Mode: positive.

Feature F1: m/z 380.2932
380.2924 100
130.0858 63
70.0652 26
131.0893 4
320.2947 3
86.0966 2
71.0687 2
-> The ion is C24H39NNaO+. Another ion of the same compound would help confirm this. Elutes at 17.2 min.

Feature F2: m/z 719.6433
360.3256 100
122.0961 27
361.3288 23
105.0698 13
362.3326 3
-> Ion C48H83N2O2+, likely [2M+H]+ of C24H41NO; structure open. Likely class: Fatty Acyls. Another ion of the same compound would help confirm this. (p = 0.84). Elutes at 18.0 min.
Peaks: 360.3256 C24H42NO+ | 122.0961 C8H12N+ | 105.0698 C8H9+

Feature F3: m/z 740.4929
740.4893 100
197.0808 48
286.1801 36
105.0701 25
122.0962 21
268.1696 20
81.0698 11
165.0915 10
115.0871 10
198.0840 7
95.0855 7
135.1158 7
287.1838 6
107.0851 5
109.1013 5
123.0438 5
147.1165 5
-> Low-mass fragments fit 165.0915 C10H13O2+, 147.1165 C11H15+, 123.0438 C7H7O2+, 122.0962 C8H12N+, 115.0871 C5H11N2O+, 109.1013 C8H13+, 107.0851 C8H11+, 105.0701 C8H9+, 95.0855 C7H11+, 81.0698 C6H9+. No formula scored well. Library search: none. Elutes at 20.3 min.

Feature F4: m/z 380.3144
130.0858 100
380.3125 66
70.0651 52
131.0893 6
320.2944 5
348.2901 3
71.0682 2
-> Formula candidates: C23H42NO3+ (score 0.80, explains 83%). The first would be C23H41NO3 as [M+H]+. If C23H42NO3+: fragments: 320.2944 C21H38NO+, 130.0858 C6H12NO2+, 70.0651 C4H8N+. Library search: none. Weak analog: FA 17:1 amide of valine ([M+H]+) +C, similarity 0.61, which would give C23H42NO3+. Elutes at 17.1 min.

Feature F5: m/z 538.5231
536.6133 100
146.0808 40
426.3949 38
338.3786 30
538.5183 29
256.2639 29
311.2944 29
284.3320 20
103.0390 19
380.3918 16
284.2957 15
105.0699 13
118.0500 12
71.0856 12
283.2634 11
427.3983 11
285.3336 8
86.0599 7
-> Low-mass fragments fit 146.0808 C6H12NO3+, 118.0500 C4H8NO3+, 105.0699 C8H9+, 103.0390 C4H7O3+, 86.0599 C4H8NO+, 71.0856 C5H11+. No formula scored well. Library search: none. Elutes at 22.0 min.

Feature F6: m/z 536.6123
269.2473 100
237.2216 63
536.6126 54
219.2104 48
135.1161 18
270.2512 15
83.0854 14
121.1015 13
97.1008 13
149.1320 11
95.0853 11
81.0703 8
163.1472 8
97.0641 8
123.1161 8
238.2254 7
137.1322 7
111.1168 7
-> Low-mass fragments fit 163.1472 C12H19+, 149.1320 C11H17+, 137.1322 C10H17+, 135.1161 C10H15+, 123.1161 C9H15+, 121.1015 C9H13+, 111.1168 C8H15+, 97.1008 C7H13+, 95.0853 C7H11+, 83.0854 C6H11+, 81.0703 C6H9+. No formula scored well. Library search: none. Elutes at 17.9 min.

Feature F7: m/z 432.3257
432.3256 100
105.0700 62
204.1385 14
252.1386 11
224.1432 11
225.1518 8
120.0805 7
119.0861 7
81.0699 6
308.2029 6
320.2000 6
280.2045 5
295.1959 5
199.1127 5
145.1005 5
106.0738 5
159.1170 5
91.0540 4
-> Best ion formula, uncertain: C30H42NO+. (p = 0.59). Elutes at 19.0 min.
Peaks: 432.3256 precursor | 320.2000 C22H26NO+ | 280.2045 C20H26N+ | 252.1386 C17H18NO+ | 225.1518 C16H19N+• | 224.1432 C16H18N+ | 204.1385 C13H18NO+ | 159.1170 C12H15+ | 145.1005 C11H13+ | 120.0805 C8H10N+ | 119.0861 C9H11+ | 105.0700 C8H9+ | 91.0540 C7H7+ | 81.0699 C6H9+

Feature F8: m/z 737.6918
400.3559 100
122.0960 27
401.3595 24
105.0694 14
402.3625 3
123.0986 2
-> Formula candidates: C49H89N2O2+ (score 0.56, explains 71%). If C49H89N2O2+: fragment formulas: 400.3559 C27H46NO+, 122.0960 C8H12N+, 105.0694 C8H9+. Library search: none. Elutes at 18.9 min.

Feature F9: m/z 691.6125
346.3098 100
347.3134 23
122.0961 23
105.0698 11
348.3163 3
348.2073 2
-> Possibly a dimer of the ion at 346.3098. Low-mass fragments fit 122.0961 C8H12N+, 105.0698 C8H9+. No formula scored well. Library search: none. Elutes at 17.4 min.

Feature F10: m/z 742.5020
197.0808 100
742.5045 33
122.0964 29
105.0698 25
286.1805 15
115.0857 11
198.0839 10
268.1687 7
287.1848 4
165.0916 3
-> Low-mass fragments fit 122.0964 C8H12N+, 105.0698 C8H9+. No formula scored well. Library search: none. Elutes at 19.7 min.

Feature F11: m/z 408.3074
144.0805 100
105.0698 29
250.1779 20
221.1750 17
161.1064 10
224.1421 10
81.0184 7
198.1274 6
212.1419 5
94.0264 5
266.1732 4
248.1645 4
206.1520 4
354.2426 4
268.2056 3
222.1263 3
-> Low-mass fragments fit 161.1064 C10H13N2+, 144.0805 C10H10N+, 105.0698 C8H9+. No formula scored well. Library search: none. Elutes at 17.2 min.

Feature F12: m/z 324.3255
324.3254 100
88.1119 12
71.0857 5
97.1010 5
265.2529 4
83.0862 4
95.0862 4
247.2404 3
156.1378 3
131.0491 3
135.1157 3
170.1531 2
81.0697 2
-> Ion C21H42NO+, likely [M+H]+ of C21H41NO; structure open. (p = 0.71). Elutes at 17.2 min.
Peaks: 324.3254 precursor | 265.2529 C18H33O+ (C3H9N lost) | 170.1531 C10H20NO+ | 156.1378 C9H18NO+ | 135.1157 C10H15+ | 97.1010 C7H13+ | 95.0862 C7H11+ | 88.1119 C5H14N+ | 83.0862 C6H11+ | 81.0697 C6H9+ | 71.0857 C5H11+
Candidates for C21H41NO [M+H]+, with the chance of each: amylamine-C16:1, CCCCCCC=CCCCCCCCC(=O)NCCCCC, p=0.11 | something else, p=0.89

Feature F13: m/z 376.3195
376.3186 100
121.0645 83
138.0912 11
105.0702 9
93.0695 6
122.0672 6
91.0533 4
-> Likely N-[2-(4-hydroxyphenyl)ethyl]hexadecanamide, CCCCCCCCCCCCCCCC(=O)NCCc1ccc(O)cc1 or a close isomer (C24H41NO2, [M+H]+). Likely class: Phenols. (p = 0.83). Elutes at 16.1 min.
Peaks: 376.3186 precursor | 138.0912 C8H12NO+ | 121.0645 C8H9O+ | 105.0702 C8H9+ | 93.0695 C7H9+ | 91.0533 C7H7+
Candidates for C24H41NO2 [M+H]+, with the chance of each: N-[2-(4-hydroxyphenyl)ethyl]hexadecanamide, CCCCCCCCCCCCCCCC(=O)NCCc1ccc(O)cc1, p=0.48 | something else, p=0.52

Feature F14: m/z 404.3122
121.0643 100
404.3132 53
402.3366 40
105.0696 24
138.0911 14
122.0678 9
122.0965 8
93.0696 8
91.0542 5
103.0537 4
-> Ion C23H43NNaO3+, likely [M+Na]+ of C23H43NO3; structure open. Another ion of the same compound would help confirm this. (p = 0.77). Elutes at 16.5 min.
Peaks: 404.3132 precursor | 138.0911 C8H12NO+ | 122.0965 C8H12N+ | 121.0643 C8H9O+ | 105.0696 C8H9+ | 103.0537 C8H7+ | 93.0696 C7H9+ | 91.0542 C7H7+

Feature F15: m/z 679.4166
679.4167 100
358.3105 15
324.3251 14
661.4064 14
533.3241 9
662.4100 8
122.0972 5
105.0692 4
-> Ion C39H60NaO8+, likely [M+Na]+ of C39H60O8; structure open. Elutes at 17.1 min.

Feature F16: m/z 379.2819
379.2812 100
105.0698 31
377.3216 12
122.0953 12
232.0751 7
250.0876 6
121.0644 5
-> The ion is C21H40NaO4+. Another ion of the same compound would help confirm this. Elutes at 16.0 min.

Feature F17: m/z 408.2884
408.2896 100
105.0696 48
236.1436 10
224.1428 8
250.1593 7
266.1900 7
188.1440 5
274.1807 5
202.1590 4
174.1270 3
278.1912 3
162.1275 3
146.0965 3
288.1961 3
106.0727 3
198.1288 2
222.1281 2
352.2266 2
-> Ion C27H38NO2+, likely [M+H]+ of C27H37NO2; structure open. (p = 0.87). Elutes at 16.7 min.
Peaks: 408.2896 precursor | 352.2266 C23H30NO2+ (C4H8 lost) | 288.1961 C18H26NO2+ | 278.1912 C20H24N+ | 274.1807 C17H24NO2+ | 266.1900 C19H24N+ | 250.1593 C18H20N+ | 236.1436 C17H18N+ | 224.1428 C16H18N+ | 222.1281 C16H16N+ | 202.1590 C14H20N+ | 188.1440 C13H18N+ | 174.1270 C12H16N+ | 162.1275 C11H16N+ | 146.0965 C10H12N+ | 105.0696 C8H9+

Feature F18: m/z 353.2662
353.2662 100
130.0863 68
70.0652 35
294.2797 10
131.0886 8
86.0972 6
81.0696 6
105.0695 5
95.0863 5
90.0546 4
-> Low-mass fragments fit 130.0863 C6H12NO2+, 105.0695 C8H9+, 90.0546 C3H8NO2+, 81.0696 C6H9+, 70.0652 C4H8N+. Possible markers: 70.0652 (proline immonium). No formula scored well. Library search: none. Elutes at 15.7 min.

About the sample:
Sample origin: Pseudoalteromonas
Mass spectrometer: impact II
Study design: Reference dataset of bacterial culture extracts contributed to the microbeMASST library. It includes Burkholderia thailandensis isolates grown in culture and Vibrio coralliilyticus and Pseudoalteromonas strains isolated from coral. Culture medium blanks are included.
Preparation in this study: Ethyl acetate extraction of cultures (solid phase extraction C18 for Burkholderia); reverse phase C18 LC-MS on a Bruker impact II, positive electrospray; sulfadimethoxine internal standard.
Material: bacterial culture from coral isolate
Extract: fresh (wet) material
Tags: microbeMAAST, Burkholderia, Virbrio
